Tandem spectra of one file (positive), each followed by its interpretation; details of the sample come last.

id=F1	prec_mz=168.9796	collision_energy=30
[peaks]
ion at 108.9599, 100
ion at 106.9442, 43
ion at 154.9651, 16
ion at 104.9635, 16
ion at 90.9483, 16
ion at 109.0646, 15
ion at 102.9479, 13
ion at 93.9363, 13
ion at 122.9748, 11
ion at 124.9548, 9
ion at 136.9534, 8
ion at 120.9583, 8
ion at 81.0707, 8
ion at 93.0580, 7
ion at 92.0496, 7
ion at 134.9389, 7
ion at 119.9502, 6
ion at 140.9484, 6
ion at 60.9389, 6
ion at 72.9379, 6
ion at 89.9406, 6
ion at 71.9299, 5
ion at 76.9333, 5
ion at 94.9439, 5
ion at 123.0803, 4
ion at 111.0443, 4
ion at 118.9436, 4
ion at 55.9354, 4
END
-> Reads as inorganic or metal-containing ion. Observed at 19.3 min.

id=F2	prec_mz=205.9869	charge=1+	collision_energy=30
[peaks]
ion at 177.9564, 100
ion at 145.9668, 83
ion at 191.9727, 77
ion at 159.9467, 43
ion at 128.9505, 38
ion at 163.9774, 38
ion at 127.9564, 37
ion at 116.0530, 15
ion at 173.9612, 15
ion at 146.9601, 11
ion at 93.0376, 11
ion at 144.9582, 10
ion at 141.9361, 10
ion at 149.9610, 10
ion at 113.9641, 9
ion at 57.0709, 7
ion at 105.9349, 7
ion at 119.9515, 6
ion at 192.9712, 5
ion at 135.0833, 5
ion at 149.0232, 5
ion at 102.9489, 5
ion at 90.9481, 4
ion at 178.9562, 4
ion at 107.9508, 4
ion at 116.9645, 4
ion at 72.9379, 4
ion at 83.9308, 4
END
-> Reads as inorganic or metal-containing ion. Observed at 19.3 min.

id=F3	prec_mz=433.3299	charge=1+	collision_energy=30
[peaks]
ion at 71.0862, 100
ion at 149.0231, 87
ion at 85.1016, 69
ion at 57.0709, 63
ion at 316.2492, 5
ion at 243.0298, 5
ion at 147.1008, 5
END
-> Ion C27H45O4+, likely [M+H]+ of C27H44O4; structure open. Observed at 19.3 min.
Chance of each structure for C27H44O4 [M+H]+: 14% CC(C)CCCCCCCOC(=O)c1ccccc1C(=O)OCCCCCCC(C)C | 9% 2-O-decyl 1-O-nonyl benzene-1,2-dicarboxylate, CCCCCCCCCCOC(=O)c1ccccc1C(=O)OCCCCCCCCC | 77% none of these
Assigned peaks: 57.0709: C4H9+ | 71.0862: C5H11+ | 85.1016: C6H13+ | 149.0231: C8H5O3+

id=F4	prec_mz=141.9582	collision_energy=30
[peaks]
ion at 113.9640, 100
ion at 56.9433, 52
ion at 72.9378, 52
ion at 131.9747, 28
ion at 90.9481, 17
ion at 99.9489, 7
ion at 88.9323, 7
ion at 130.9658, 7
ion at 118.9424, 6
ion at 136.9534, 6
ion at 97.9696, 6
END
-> Reads as inorganic or metal-containing ion. Observed at 19.3 min.

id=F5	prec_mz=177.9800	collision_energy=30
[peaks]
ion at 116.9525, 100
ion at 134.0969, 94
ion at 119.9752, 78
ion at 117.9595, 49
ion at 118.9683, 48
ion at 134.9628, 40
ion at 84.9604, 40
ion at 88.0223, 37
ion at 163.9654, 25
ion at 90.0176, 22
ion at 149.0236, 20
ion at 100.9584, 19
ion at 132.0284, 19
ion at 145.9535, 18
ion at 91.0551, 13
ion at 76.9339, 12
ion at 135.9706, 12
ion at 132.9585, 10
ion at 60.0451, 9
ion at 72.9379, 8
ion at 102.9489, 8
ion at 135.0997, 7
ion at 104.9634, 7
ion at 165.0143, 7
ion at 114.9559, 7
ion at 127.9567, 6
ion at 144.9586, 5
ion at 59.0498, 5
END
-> Reads as inorganic or metal-containing ion. Observed at 19.3 min.

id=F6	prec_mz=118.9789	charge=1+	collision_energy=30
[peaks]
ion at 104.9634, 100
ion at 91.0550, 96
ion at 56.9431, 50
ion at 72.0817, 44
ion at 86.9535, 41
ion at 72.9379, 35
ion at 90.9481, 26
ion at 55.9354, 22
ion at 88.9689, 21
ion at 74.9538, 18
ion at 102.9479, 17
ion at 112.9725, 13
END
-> Reads as inorganic or metal-containing ion. Observed at 19.3 min.

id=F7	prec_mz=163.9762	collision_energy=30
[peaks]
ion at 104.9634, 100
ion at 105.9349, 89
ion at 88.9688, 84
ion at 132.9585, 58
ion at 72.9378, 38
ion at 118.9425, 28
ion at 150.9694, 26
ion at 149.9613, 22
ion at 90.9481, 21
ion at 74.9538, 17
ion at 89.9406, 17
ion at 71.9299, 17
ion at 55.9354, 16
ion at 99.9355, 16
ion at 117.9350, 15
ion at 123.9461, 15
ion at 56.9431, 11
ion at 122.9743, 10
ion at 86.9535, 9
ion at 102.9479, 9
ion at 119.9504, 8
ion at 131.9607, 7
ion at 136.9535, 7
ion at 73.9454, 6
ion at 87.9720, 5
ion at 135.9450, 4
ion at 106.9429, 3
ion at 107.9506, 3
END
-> Reads as inorganic or metal-containing ion. Observed at 19.3 min.

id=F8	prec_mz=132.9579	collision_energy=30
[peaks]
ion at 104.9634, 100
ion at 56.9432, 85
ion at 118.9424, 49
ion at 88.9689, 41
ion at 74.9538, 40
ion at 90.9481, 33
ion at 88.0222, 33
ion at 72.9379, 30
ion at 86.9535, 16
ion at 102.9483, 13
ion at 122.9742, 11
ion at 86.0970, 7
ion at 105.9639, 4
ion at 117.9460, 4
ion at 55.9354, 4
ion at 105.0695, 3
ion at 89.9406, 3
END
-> Reads as inorganic or metal-containing ion. Observed at 19.3 min.

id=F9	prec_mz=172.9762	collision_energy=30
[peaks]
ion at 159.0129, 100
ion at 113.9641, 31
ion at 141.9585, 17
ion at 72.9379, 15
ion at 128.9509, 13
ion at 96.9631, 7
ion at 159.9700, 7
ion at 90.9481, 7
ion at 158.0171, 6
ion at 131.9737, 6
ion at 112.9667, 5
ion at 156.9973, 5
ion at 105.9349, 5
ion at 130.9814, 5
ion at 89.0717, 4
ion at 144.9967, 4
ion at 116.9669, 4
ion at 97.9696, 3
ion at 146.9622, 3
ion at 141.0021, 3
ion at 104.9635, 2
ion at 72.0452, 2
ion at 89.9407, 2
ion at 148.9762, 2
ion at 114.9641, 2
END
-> Reads as inorganic or metal-containing ion. Observed at 19.3 min.

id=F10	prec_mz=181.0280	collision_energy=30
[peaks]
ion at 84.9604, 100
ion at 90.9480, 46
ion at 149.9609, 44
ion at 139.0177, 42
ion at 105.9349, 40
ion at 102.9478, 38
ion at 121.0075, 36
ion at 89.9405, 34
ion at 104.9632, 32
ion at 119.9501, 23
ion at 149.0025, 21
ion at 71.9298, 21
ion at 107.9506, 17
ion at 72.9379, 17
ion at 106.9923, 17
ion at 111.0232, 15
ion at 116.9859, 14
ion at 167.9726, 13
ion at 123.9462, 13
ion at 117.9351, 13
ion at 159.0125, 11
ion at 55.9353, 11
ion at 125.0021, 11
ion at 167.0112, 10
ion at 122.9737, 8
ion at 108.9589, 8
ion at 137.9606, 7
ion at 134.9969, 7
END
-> Reads as inorganic or metal-containing ion. Observed at 19.3 min.

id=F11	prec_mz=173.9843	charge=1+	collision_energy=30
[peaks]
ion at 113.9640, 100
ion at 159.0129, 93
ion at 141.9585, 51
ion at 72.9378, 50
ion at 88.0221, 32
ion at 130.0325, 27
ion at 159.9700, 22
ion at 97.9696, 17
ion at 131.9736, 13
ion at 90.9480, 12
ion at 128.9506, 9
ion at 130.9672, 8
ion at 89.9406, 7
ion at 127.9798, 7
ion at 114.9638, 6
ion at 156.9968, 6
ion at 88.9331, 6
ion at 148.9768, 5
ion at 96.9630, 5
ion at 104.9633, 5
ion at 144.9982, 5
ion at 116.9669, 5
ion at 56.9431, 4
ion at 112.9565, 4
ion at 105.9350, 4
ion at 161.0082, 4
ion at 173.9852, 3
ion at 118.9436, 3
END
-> Reads as inorganic or metal-containing ion. Observed at 19.3 min.

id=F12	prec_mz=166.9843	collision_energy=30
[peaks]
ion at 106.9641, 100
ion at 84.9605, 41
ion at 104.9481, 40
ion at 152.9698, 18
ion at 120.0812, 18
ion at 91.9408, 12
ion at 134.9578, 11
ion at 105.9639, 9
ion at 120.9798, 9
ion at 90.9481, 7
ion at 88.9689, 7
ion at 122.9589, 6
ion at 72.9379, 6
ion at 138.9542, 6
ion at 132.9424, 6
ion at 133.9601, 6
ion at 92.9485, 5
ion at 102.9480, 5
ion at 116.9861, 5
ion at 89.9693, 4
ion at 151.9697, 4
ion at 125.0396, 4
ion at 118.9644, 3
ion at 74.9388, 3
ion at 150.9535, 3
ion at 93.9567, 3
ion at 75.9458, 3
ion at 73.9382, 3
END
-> Reads as inorganic or metal-containing ion. Observed at 19.3 min.

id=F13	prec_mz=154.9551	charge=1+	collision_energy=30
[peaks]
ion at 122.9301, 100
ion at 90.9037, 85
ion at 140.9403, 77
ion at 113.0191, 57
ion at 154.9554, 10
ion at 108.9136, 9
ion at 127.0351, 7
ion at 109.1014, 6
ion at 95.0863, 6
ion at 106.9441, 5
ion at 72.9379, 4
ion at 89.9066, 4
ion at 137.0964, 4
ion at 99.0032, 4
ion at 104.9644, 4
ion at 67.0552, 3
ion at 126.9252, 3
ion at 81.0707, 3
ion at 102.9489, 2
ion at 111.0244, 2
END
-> Losses from the precursor: CH4O to 122.9301. Observed at 19.3 min.

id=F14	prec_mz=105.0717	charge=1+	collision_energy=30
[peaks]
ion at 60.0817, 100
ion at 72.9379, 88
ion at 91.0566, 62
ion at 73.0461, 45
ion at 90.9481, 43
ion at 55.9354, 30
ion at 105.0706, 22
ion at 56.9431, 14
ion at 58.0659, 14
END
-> Losses from the precursor: CH4O to 73.0461. The spectrum may be mixed. Observed at 19.3 min.

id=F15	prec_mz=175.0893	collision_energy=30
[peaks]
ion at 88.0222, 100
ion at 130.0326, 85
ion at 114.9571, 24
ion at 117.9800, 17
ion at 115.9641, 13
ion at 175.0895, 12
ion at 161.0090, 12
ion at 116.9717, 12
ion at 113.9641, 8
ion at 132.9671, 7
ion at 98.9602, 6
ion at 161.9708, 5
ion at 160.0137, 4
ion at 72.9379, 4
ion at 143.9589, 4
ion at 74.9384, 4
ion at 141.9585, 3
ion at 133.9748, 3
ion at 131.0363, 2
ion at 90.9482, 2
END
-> Ion C7H15N2OS+, likely [M+H]+ of C7H14N2OS; structure open. Observed at 19.3 min.
Chance of each structure for C7H14N2OS [M+H]+: 35% N,N-dimethylmorpholine-4-carbothioamide, CN(C)C(=S)N1CCOCC1 | 65% none of these
Assigned peaks: 88.0222: C3H6NS+ loss of C4H9NO | 130.0326: C5H8NOS+ loss of C2H7N | 175.0895: precursor

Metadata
Organism: Homo sapiens
Instrument: Agilent 6545 QTOF
Sample: material: breast cancer cells; extract: 80% methanol; strain: MDA-MB-231; genotype: KDM2B knockdown (shKDM2B); chromatography: Reversed phase; Agilent InfityLab Poroshell 120 SB-C18 (100 x 2.1mm, 2.7um)
Title: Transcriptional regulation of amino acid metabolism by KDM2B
